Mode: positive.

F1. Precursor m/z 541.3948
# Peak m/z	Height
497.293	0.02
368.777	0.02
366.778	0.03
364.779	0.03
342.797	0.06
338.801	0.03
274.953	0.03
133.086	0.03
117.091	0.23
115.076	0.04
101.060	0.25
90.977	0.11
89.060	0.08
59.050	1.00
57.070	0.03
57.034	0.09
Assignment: Tentatively PPG (9), CC(O)COC(C)COC(C)COC(C)COC(C)COC(C)COC(C)COC(C)COC(C)CO (C27H56O10, [M+H]+). Class: Organooxygen compounds. Confidence 0.63. Retention 46.7 min.
Candidates for C27H56O10 [M+H]+, with the chance of each: PPG (9), CC(O)COC(C)COC(C)COC(C)COC(C)COC(C)COC(C)COC(C)COC(C)CO: 0.63 | none of these: 0.37

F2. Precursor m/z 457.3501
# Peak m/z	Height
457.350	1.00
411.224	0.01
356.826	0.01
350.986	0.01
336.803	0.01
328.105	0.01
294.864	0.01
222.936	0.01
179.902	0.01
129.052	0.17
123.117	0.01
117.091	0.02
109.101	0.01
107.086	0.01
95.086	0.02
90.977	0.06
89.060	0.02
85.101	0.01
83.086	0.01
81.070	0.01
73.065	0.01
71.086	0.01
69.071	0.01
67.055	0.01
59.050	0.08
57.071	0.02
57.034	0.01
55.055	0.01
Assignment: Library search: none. No formula scored well. Low-mass fragments fit 95.086 C7H11+, 89.060 C4H9O2+, 57.071 C4H9+. Retention 46.8 min.

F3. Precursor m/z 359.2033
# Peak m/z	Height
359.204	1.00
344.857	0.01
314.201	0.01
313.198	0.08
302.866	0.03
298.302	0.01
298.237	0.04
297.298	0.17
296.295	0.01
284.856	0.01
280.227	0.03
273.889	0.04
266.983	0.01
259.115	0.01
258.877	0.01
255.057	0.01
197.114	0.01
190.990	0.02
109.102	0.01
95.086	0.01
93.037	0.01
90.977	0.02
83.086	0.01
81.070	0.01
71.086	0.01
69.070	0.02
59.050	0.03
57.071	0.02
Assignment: Tentative composition C16H32NaO7+. This spectrum alone may not be enough to confirm it. Retention 46.8 min.

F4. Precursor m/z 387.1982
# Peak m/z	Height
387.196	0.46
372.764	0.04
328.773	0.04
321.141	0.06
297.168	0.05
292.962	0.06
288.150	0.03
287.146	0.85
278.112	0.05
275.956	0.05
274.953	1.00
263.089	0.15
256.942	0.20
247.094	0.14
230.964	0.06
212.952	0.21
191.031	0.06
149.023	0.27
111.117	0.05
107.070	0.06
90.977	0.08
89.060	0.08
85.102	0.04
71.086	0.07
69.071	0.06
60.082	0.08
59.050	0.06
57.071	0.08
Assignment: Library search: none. No formula scored well. Low-mass fragments fit 89.060 C4H9O2+, 71.086 C5H11+, 69.071 C5H9+. Retention 46.8 min.

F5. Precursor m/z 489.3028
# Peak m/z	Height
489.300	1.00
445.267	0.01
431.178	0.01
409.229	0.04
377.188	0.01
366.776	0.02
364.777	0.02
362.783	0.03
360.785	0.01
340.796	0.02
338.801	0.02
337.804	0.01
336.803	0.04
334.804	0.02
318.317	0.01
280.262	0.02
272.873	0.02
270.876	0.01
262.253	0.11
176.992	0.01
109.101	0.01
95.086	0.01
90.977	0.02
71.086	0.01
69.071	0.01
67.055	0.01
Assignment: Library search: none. No formula scored well. Low-mass fragments fit 109.101 C8H13+, 71.086 C5H11+, 69.071 C5H9+. Retention 46.9 min.

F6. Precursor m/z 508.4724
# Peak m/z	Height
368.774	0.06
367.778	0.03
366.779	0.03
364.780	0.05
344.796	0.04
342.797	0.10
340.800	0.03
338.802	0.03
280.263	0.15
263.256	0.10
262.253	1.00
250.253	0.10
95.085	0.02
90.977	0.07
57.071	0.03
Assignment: Tentatively the lipid Cer 32:2;O2 (C32H61NO3, [M+H]+). Confidence 0.69. Retention 47.0 min.

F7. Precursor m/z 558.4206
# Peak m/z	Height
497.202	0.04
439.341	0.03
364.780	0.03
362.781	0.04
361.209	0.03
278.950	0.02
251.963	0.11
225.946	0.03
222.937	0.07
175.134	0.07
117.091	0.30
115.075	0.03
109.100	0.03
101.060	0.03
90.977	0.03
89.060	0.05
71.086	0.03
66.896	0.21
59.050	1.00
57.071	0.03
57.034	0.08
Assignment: Tentatively PPG (9), CC(O)COC(C)COC(C)COC(C)COC(C)COC(C)COC(C)COC(C)COC(C)CO (C27H56O10, [M+NH4]+). Class: Organooxygen compounds. Confidence 0.56. Retention 47.0 min.
Candidates for C27H56O10 [M+NH4]+, with the chance of each: PPG (9), CC(O)COC(C)COC(C)COC(C)COC(C)COC(C)COC(C)COC(C)COC(C)CO: 0.56 | none of these: 0.44

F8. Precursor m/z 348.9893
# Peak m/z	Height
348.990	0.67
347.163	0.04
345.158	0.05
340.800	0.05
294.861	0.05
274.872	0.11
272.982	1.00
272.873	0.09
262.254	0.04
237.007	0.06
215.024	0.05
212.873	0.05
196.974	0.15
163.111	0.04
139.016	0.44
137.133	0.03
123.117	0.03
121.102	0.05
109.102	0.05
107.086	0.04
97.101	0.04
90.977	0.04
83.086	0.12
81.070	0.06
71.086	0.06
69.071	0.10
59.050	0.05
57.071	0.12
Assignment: Likely Tris(1-chloro-2-propyl)phosphate, CC(CCl)OP(=O)(OC(C)CCl)OC(C)CCl or a close isomer (C9H18Cl3O4P, [M+Na]+). Class: Organic phosphoric acids and derivatives. Confidence 0.75. Retention 47.0 min.
Candidates for C9H18Cl3O4P [M+Na]+, with the chance of each: Tris(1-chloro-2-propyl)phosphate, CC(CCl)OP(=O)(OC(C)CCl)OC(C)CCl: 0.29 | Tris(3-chloropropyl) phosphate, O=P(OCCCCl)(OCCCCl)OCCCCl: 0.05 | bis(1-chloropropan-2-yl) 2-chloropropyl phosphate, CC(Cl)COP(=O)(OC(C)CCl)OC(C)CCl: 0.04 | Tris(2-chloropropyl) phosphate, CC(Cl)COP(=O)(OCC(C)Cl)OCC(C)Cl: 0.03 | none of these: 0.59

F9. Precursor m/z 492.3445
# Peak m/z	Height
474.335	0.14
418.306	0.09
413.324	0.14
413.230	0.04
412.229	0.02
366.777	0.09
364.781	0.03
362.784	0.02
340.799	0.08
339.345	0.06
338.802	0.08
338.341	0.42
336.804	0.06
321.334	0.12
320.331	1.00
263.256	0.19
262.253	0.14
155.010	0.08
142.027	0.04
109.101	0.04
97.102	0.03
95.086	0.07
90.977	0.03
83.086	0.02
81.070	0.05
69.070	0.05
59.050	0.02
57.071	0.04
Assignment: The ion is C25H51NO6P+. Retention 47.0 min.

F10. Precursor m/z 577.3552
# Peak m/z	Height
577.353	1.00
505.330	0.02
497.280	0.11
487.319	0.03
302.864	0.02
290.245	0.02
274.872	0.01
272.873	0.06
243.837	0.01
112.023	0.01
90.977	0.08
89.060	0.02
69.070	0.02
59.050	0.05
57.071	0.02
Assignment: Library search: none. No formula scored well. Low-mass fragments fit 69.070 C5H9+, 59.050 C3H7O+, 57.071 C4H9+. Retention 47.0 min.

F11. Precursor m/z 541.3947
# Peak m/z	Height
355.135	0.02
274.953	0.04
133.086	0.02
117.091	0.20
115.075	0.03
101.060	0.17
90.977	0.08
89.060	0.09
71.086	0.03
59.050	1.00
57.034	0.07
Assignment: Tentatively PPG (9), CC(O)COC(C)COC(C)COC(C)COC(C)COC(C)COC(C)COC(C)COC(C)CO (C27H56O10, [M+H]+). Class: Organooxygen compounds. Confidence 0.62. Retention 47.1 min.
Candidates for C27H56O10 [M+H]+, with the chance of each: PPG (9), CC(O)COC(C)COC(C)COC(C)COC(C)COC(C)COC(C)COC(C)COC(C)CO: 0.62 | none of these: 0.38

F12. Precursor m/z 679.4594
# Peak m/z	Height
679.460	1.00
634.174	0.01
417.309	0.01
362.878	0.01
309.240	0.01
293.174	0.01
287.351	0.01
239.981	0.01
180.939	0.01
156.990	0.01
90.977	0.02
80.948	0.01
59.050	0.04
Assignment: Tentative composition C33H68NaO12+. This ion alone may not settle the call. Retention 47.1 min.

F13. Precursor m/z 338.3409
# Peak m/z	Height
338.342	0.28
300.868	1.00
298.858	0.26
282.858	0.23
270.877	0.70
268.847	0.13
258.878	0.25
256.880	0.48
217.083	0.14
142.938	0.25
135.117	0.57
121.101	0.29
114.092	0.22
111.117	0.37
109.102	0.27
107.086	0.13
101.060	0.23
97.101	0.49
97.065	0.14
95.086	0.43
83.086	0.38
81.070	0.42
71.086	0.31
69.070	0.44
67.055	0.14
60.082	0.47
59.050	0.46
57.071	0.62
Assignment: The ion is C22H44NO+. Possibly formed in the source. Confidence 0.99. Retention 47.1 min.

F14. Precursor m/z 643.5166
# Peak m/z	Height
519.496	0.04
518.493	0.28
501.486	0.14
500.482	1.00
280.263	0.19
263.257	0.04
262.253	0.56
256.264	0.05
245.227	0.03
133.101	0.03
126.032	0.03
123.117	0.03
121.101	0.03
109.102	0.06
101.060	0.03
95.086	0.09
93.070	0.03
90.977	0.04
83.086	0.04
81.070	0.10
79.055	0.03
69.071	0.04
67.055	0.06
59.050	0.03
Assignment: Tentatively CCCCCCCCCC=CCCC=CC(O)C(COP(=O)(O)CCN)NC(=O)CCCCCCCCCCCCCCC or a related isomer (C36H71N2O5P, [M+H]+). Class: Sphingolipids. Confidence 0.52. Retention 47.1 min.
Candidates for C36H71N2O5P [M+H]+, with the chance of each: CCCCCCCCCC=CCCC=CC(O)C(COP(=O)(O)CCN)NC(=O)CCCCCCCCCCCCCCC: 0.38 | none of these: 0.62

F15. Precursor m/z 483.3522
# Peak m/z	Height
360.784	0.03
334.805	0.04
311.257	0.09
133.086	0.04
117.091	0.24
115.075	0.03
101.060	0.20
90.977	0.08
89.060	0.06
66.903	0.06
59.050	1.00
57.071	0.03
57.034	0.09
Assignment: Likely PPG (8), CC(O)COC(C)COC(C)COC(C)COC(C)COC(C)COC(C)COC(C)CO or a close isomer (C24H50O9, [M+H]+). Class: Organooxygen compounds. Confidence 0.80. Retention 47.2 min.
Candidates for C24H50O9 [M+H]+, with the chance of each: PPG (8), CC(O)COC(C)COC(C)COC(C)COC(C)COC(C)COC(C)COC(C)CO: 0.23 | CC(O)COC(C)COC(C)COC(C)COCC(C)OCC(C)OCC(C)OCC(C)O: 0.13 | none of these: 0.64

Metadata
Species: Bathymodiolus puteoserpentis
Acquired on: Q Exactive
Study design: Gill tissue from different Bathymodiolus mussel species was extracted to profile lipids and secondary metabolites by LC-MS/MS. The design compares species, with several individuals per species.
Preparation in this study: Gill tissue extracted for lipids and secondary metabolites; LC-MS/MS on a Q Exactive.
Material: gill tissue
Dataset: Bathymodiolus comp
